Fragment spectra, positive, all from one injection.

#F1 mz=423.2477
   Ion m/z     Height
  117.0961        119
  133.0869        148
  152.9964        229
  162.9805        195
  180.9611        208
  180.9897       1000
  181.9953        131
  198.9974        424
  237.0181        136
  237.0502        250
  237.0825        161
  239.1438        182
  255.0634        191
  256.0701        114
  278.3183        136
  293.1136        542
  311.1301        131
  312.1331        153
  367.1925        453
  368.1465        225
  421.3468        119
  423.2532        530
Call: [M+H]+ of C20H39O7P, probably dibutyl 2-dibutoxyphosphorylbutanedioate, CCCCOC(=O)CC(C(=O)OCCCC)P(=O)(OCCCC)OCCCC. Retention 6.7 min.
Candidates for C20H39O7P [M+H]+, with the chance of each: 0.70 dibutyl 2-dibutoxyphosphorylbutanedioate, CCCCOC(=O)CC(C(=O)OCCCC)P(=O)(OCCCC)OCCCC | 0.30 not listed

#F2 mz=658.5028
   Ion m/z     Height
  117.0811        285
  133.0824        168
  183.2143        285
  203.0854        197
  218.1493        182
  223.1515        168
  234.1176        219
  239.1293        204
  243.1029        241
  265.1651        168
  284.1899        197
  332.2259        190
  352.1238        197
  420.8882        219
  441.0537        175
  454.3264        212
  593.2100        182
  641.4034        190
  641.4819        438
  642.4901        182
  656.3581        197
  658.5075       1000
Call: Best ion formula, uncertain: C33H72NO11+. This scan alone may not settle the call. Retention 6.8 min.

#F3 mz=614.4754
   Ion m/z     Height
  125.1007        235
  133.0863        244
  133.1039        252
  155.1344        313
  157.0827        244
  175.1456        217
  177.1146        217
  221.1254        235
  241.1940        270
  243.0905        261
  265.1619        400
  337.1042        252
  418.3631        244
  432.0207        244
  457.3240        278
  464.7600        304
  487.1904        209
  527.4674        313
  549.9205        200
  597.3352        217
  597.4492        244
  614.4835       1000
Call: Best ion formula, uncertain: C31H68NO10+. This scan alone may not settle the call. Retention 6.8 min.

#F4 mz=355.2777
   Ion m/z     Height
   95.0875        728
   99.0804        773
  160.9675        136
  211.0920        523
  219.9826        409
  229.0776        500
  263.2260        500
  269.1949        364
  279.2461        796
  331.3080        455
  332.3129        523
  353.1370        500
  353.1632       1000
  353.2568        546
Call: Best ion formula, uncertain: C19H40NaO4+. Another ion of the same compound would help confirm this. Retention 6.9 min.

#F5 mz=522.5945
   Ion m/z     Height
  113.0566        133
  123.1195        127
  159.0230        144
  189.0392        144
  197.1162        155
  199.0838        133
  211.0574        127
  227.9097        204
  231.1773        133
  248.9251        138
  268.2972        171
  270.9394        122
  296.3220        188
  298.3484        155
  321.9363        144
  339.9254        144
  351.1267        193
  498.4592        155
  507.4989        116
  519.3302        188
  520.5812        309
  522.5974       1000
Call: Best ion formula, uncertain: C36H76N+. This scan alone may not settle the call. Some main peaks are unassigned, so the spectrum may be mixed. Retention 7.1 min.

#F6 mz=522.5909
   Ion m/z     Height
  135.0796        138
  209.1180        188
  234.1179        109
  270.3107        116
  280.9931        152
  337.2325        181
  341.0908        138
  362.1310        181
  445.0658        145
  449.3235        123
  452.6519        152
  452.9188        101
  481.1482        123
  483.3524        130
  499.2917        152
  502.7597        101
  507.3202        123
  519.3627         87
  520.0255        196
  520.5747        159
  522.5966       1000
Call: Best ion formula, uncertain: C36H76N+. This scan alone may not settle the call. Some main peaks are unassigned, so the spectrum may be mixed. Retention 7.2 min.

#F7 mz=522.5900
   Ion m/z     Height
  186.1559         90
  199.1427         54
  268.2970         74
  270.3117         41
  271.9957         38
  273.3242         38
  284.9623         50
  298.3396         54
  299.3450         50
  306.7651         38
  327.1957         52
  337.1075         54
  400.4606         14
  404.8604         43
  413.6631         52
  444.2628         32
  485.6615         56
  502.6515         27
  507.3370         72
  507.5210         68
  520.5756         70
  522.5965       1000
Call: Best ion formula, uncertain: C36H76N+. This scan alone may not settle the call. Retention 7.5 min.

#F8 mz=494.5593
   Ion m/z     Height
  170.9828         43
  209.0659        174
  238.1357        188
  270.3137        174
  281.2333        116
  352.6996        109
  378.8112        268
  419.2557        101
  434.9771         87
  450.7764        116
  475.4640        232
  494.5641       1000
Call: Best ion formula, uncertain: C34H72N+. This scan alone may not settle the call. Retention 7.7 min.

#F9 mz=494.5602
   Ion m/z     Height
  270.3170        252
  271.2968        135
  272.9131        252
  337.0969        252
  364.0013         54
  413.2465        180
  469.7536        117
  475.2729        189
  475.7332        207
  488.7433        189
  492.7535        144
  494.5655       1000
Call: Best ion formula, uncertain: C34H72N+. This scan alone may not settle the call. Retention 7.9 min.

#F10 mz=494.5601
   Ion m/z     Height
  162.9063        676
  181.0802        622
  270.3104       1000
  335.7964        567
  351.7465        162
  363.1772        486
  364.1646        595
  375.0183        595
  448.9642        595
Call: Best ion formula, uncertain: C34H72N+. This scan alone may not settle the call. Some main peaks are unassigned, so the spectrum may be mixed. Retention 8.1 min.

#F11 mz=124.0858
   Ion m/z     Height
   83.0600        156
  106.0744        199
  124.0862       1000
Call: The ion is C6H10N3+. This scan alone may not settle the call. Retention 8.5 min.

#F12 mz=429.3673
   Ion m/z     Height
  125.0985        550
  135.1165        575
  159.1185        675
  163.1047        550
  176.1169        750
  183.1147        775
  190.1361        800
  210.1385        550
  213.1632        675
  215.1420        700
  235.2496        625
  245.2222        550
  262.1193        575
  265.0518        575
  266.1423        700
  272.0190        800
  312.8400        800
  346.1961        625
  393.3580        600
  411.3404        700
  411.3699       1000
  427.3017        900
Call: Best ion formula, uncertain: C29H49O2+. This scan alone may not settle the call. Retention 8.6 min.

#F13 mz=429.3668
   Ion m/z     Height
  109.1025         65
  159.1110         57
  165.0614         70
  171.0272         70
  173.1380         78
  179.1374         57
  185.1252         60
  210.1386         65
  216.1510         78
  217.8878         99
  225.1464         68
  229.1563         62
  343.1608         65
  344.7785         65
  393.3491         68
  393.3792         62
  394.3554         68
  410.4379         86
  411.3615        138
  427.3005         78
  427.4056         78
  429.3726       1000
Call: Best ion formula, uncertain: C29H49O2+. This scan alone may not settle the call. Retention 8.6 min.

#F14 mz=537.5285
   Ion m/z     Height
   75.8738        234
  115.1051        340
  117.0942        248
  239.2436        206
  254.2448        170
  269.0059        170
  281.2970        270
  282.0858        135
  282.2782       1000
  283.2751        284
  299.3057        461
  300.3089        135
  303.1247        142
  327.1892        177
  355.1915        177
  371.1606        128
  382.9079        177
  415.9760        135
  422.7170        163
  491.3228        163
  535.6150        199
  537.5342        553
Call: Best ion formula, uncertain: C34H69N2O2+. This scan alone may not settle the call. Some main peaks are unassigned, so the spectrum may be mixed. Retention 8.8 min.

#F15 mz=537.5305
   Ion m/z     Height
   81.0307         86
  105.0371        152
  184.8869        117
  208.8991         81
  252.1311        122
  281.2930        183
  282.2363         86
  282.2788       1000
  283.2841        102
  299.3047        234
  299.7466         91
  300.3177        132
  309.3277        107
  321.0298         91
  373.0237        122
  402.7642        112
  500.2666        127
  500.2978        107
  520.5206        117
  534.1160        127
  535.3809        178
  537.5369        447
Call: Tentatively N-[2-(hexadecanoylamino)ethyl]hexadecanamide, CCCCCCCCCCCCCCCC(=O)NCCNC(=O)CCCCCCCCCCCCCCC or a related isomer (C34H68N2O2, [M+H]+). This scan alone may not settle the call. Retention 8.8 min.
Candidates for C34H68N2O2 [M+H]+, with the chance of each: 0.59 N-[2-(hexadecanoylamino)ethyl]hexadecanamide, CCCCCCCCCCCCCCCC(=O)NCCNC(=O)CCCCCCCCCCCCCCC | 0.41 not listed

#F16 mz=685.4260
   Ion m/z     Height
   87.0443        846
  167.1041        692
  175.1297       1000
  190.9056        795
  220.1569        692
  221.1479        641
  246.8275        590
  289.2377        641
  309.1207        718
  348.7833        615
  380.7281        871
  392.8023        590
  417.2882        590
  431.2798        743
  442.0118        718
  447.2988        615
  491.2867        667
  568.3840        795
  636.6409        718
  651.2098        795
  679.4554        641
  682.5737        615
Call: Best ion formula, uncertain: C42H63NaO4P+. Another ion of the same compound would help confirm this. Retention 8.9 min.

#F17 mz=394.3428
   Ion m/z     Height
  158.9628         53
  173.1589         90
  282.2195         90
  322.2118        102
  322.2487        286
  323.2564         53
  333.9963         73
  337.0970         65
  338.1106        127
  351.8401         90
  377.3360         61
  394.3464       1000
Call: Best ion formula, uncertain: C28H44N+. This scan alone may not settle the call. Retention 9.0 min.

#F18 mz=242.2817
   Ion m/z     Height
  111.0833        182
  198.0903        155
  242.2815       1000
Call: Best ion formula, uncertain: C16H36N+. This scan alone may not settle the call. Retention 9.9 min.

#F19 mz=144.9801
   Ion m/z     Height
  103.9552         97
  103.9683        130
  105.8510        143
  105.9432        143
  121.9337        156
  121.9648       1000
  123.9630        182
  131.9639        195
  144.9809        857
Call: Reads as iron adduct ion (FeC3H7NO2+). This scan alone may not settle the call. Retention 9.9 min.

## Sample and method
MS platform: maXis
Sample metadata: run type: blank; method: reverse phase C18, positive ESI, Maxis Impact II
Title: Lululemon clothes study
Repository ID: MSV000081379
